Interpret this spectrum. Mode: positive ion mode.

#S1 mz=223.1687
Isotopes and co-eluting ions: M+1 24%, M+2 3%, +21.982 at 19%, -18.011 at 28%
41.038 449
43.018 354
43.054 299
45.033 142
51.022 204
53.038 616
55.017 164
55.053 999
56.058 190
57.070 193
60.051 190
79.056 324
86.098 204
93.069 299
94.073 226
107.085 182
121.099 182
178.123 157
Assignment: By mass alone: 107.085 C8H11+, 57.070 C4H9+, 55.053 C4H7+, 55.017 C3H3O+, 53.038 C4H5+, 43.054 C3H7+, 43.018 C2H3O+, 41.038 C3H5+. No formula scored well. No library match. RT = 10.5 min Collision energy 20.

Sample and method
Organism: Homo sapiens
Acquired on: Bruker TIMS tof MS
Extract: FASP residue (concentrate)
Material: urine
Run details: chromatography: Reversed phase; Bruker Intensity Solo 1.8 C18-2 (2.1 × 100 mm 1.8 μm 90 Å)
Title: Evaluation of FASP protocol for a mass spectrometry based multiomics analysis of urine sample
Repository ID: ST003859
